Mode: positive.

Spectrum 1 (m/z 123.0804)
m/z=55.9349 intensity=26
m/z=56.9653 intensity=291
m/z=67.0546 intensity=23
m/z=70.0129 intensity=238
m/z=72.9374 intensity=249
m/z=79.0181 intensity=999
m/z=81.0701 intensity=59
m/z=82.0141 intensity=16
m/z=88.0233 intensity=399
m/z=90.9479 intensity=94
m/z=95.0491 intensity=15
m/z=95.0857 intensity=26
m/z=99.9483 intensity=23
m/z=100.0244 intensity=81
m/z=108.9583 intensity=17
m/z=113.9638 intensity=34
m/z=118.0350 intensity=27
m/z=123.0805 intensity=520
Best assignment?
C8H11O+; most likely C8H10O as [M+H]+. No structure assigned. tR 343 s.

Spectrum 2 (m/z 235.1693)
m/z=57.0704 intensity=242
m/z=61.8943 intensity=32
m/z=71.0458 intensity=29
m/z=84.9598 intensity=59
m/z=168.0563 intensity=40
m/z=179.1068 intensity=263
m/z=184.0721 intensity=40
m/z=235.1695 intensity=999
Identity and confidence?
Tentatively 3,5-Ditert-butyl-4-hydroxybenzaldehyde, CC(C)(C)c1cc(C=O)cc(C(C)(C)C)c1O (C15H22O2, [M+H]+). tR 373 s.
Structure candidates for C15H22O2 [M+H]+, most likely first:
- 53% 3,5-Ditert-butyl-4-hydroxybenzaldehyde, CC(C)(C)c1cc(C=O)cc(C(C)(C)C)c1O
- 11% 1-(4-tert-butyl-3-methoxyphenyl)-2-methylpropan-1-one, COc1cc(C(=O)C(C)C)ccc1C(C)(C)C
- 9% 3,5-Di-tert-butylsalicylaldehyde, CC(C)(C)c1cc(C=O)c(O)c(C(C)(C)C)c1
- 27% other
Peaks:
- 57.0704 C4H9+
- 179.1068 C11H15O2+ (C4H8 lost)
- 235.1695 C15H23O2+ (precursor)

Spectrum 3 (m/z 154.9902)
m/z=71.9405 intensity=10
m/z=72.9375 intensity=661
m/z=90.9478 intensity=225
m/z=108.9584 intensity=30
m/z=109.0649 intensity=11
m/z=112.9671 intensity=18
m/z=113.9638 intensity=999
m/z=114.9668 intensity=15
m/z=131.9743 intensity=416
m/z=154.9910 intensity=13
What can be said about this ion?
Likely inorganic or metal-containing ion. tR 351 s.

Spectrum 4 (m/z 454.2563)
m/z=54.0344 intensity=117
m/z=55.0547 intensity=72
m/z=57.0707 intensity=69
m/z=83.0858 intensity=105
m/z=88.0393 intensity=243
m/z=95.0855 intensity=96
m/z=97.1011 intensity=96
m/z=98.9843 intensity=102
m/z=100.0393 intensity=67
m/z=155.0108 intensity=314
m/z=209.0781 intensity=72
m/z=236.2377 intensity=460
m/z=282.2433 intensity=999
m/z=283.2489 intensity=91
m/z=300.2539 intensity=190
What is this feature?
Tentatively the lipid LPS O-14:1 (C20H40NO8P, [M+H]+). tR 337 s.
Peaks:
- 54.0344 C3H4N+
- 55.0547 C4H7+
- 57.0707 C4H9+
- 83.0858 C6H11+
- 88.0393 C3H6NO2+
- 95.0855 C7H11+
- 97.1011 C7H13+
- 98.9843 H4O4P+
- 100.0393 C4H6NO2+
- 155.0108 C3H8O5P+
- 236.2377 C16H30N+
- 282.2433 C17H32NO2+
- 300.2539 C17H34NO3+

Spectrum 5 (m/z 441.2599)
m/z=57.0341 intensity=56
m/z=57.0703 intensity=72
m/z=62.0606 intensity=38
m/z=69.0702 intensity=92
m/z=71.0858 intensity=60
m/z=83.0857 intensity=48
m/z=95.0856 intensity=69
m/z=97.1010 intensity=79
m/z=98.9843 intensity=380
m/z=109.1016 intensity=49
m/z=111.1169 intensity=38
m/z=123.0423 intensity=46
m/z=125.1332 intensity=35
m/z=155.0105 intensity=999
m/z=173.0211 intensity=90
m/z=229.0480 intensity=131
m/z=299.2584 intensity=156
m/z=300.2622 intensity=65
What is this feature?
Tentatively the lipid LPG O-14:1 (C20H41O8P, [M+H]+). tR 354 s.
Peaks:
- 57.0341 C3H5O+
- 57.0703 C4H9+
- 69.0702 C5H9+
- 71.0858 C5H11+
- 83.0857 C6H11+
- 95.0856 C7H11+
- 97.1010 C7H13+
- 98.9843 H4O4P+
- 109.1016 C8H13+
- 155.0105 C3H8O5P+
- 173.0211 C3H10O6P+
- 229.0480 C6H14O7P+
- 299.2584 C18H35O3+

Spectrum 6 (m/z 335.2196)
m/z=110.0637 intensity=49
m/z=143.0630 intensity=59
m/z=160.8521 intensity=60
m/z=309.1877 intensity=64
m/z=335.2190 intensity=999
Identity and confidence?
Tentative composition C18H32NaO4+. This scan alone may not settle the call. tR 342 s.

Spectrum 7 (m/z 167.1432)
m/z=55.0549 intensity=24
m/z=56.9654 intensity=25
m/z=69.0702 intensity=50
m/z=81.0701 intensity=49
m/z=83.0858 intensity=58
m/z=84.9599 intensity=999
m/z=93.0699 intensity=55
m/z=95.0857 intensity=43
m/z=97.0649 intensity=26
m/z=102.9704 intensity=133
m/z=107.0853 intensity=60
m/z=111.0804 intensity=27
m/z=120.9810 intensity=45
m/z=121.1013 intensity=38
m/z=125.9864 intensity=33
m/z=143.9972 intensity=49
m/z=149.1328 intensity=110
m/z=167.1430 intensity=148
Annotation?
Ion formula C11H19O+; adduct and structure open. Much of the strong signal is not assigned to this ion. tR 322 s.

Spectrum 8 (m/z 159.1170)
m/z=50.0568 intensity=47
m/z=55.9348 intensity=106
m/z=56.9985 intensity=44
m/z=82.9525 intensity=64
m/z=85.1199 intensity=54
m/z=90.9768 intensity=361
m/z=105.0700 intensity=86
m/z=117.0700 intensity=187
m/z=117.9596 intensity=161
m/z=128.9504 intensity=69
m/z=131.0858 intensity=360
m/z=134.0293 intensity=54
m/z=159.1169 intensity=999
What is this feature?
Ion formula C12H15+; adduct and structure open. This scan alone may not settle the call. tR 324 s.

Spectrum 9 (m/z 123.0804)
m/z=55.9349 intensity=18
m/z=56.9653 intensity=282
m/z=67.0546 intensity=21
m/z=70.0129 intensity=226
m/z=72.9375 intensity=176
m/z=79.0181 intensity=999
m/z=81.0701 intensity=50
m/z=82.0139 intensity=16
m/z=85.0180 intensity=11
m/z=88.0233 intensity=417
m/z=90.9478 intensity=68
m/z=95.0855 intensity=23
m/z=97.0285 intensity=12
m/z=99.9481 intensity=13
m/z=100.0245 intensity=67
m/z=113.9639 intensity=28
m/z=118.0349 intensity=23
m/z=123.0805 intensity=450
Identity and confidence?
C8H11O+; most likely C8H10O as [M+H]+. No structure assigned. tR 374 s.

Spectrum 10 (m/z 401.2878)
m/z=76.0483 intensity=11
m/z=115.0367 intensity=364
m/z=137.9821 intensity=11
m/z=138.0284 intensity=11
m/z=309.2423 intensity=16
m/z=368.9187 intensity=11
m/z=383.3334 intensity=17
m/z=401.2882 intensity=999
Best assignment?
C20H42NaO6+; most likely C20H42O6 as [M+Na]+. No structure assigned. tR 361 s.
Peaks:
- 115.0367 C3H8NaO3+
- 309.2423 C19H33O3+ (CH9NaO3 lost)
- 401.2882 C20H42NaO6+ (precursor)

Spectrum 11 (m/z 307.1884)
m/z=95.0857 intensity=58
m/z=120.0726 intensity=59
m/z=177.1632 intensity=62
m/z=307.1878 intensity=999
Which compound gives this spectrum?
Tentative composition C16H28NaO4+. tR 347 s.
Peaks:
- 95.0857 C7H11+
- 177.1632 C13H21+
- 307.1878 C16H28NaO4+ (precursor)

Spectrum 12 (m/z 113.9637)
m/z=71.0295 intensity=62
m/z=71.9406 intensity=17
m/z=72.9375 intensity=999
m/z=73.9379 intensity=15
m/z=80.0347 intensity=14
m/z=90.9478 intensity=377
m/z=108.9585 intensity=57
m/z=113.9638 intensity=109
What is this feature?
Likely iron adduct ion: FeC2H4NO+. tR 335 s.

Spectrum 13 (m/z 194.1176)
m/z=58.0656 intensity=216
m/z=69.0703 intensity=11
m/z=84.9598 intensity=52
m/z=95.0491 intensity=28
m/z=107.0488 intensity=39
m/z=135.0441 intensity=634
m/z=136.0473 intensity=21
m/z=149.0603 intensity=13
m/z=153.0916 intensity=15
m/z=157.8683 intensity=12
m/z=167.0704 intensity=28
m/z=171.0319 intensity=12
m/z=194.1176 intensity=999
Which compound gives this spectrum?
Tentatively (4-carboxyphenyl)methyl-trimethylazanium, C[N+](C)(C)Cc1ccc(C(=O)O)cc1 (C11H16NO2, [M]+). tR 341 s.
Structure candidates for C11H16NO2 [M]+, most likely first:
- 57% (4-carboxyphenyl)methyl-trimethylazanium, C[N+](C)(C)Cc1ccc(C(=O)O)cc1
- 6% (3-carboxyphenyl)methyl-trimethylazanium, C[N+](C)(C)Cc1cccc(C(=O)O)c1
- 37% other
Peaks:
- 58.0656 C3H8N+
- 95.0491 C6H7O+ (C5H9NO lost)
- 107.0488 C7H7O+ (C4H9NO lost)
- 135.0441 C8H7O2+ (C3H9N lost)
- 194.1176 C11H16NO2+ (precursor)

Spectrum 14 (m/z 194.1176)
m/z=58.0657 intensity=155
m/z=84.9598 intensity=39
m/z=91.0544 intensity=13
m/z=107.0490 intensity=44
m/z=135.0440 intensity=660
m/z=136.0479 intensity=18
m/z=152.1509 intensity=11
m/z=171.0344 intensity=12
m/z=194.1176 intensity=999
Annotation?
Tentatively (4-carboxyphenyl)methyl-trimethylazanium, C[N+](C)(C)Cc1ccc(C(=O)O)cc1 (C11H16NO2, [M]+). tR 372 s.
Structure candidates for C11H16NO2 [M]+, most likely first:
- 58% (4-carboxyphenyl)methyl-trimethylazanium, C[N+](C)(C)Cc1ccc(C(=O)O)cc1
- 6% (3-carboxyphenyl)methyl-trimethylazanium, C[N+](C)(C)Cc1cccc(C(=O)O)c1
- 36% other
Peaks:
- 58.0657 C3H8N+
- 107.0490 C7H7O+ (C4H9NO lost)
- 135.0440 C8H7O2+ (C3H9N lost)
- 194.1176 C11H16NO2+ (precursor)

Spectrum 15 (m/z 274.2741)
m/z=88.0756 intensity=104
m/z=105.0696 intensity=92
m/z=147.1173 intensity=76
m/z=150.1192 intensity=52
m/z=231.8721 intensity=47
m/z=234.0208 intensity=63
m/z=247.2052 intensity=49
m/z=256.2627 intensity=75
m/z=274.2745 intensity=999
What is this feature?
Ion formula C16H36NO2+; adduct and structure open. tR 355 s.

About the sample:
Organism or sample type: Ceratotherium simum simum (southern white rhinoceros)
Instrument: Q Exactive
Material: feces
Setting: zoo
Method: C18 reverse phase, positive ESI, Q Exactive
Latitude and longitude as deposited: 32.88 N, 117.23 W
Sex: female
Health: healthy
Extract: methanol-water (1:1)
Dataset: SD Zoo - Rhino fecal samples 2019
Tags: Rhino, fecal
